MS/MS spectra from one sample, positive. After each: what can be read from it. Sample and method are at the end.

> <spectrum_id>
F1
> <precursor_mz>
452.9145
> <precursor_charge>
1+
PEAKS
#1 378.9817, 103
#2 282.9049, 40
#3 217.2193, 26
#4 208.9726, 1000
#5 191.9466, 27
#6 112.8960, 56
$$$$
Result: Reads as inorganic or metal-containing ion. Confidence 0.80. Eluted at 76 s. Collision energy 40.

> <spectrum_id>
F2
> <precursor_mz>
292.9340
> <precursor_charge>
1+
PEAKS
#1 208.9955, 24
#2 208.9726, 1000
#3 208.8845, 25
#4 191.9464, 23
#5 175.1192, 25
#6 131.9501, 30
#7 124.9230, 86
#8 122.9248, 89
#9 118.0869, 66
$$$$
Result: Reads as inorganic or metal-containing ion. Confidence 0.80. Eluted at 76 s. Collision energy 40.

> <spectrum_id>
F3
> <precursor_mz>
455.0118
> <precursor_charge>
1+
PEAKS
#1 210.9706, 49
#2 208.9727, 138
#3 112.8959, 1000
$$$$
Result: Reads as inorganic or metal-containing ion. Confidence 0.80. Eluted at 76 s. Collision energy 40.

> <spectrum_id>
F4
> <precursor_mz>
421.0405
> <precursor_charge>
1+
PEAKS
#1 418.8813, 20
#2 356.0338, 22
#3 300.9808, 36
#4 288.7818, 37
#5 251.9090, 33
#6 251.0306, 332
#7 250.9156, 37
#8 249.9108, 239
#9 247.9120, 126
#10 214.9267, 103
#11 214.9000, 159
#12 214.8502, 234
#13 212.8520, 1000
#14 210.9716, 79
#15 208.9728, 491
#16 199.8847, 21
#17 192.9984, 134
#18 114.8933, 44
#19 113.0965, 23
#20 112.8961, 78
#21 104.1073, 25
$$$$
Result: Reads as inorganic or metal-containing ion. Confidence 0.80. Eluted at 76 s. Collision energy 40.

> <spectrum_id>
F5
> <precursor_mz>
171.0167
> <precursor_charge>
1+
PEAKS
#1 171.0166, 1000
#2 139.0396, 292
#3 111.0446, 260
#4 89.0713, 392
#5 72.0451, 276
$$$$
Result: The ion is C4H8KN2O3+. Another ion of the same compound would help confirm this. Eluted at 76 s. Collision energy 40.

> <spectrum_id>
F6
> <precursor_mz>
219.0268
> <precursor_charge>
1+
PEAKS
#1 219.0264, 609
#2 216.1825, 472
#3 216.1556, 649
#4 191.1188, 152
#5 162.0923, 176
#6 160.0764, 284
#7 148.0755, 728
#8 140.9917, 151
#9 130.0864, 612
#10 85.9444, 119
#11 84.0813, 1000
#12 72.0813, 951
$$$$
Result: Unknown. Eluted at 76 s. Collision energy 40.

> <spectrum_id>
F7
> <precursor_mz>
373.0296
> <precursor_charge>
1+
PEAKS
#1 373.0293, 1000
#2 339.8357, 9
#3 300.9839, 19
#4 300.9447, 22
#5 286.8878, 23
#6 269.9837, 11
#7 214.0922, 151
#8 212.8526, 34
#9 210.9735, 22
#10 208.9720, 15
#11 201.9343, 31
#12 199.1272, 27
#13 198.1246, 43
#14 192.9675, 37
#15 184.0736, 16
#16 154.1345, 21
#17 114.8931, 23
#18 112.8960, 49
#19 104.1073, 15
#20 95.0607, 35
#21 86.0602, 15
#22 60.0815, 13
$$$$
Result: The ion is C9H19KO11P+. Another ion of the same compound would help confirm this. Eluted at 76 s. Collision energy 40.

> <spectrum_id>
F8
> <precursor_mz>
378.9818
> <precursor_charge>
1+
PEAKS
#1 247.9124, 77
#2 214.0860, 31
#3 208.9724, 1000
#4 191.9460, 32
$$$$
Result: Reads as inorganic or metal-containing ion. Confidence 0.80. Eluted at 76 s. Collision energy 40.

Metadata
Organism or sample type: Triticum aestivum
Instrument: Thermo Q Exactive HF-X Orbitrap
Strain: Zhengmai 7698
Material: grain
Method: positive polarity, C18
Extract: 80% methanol
Sample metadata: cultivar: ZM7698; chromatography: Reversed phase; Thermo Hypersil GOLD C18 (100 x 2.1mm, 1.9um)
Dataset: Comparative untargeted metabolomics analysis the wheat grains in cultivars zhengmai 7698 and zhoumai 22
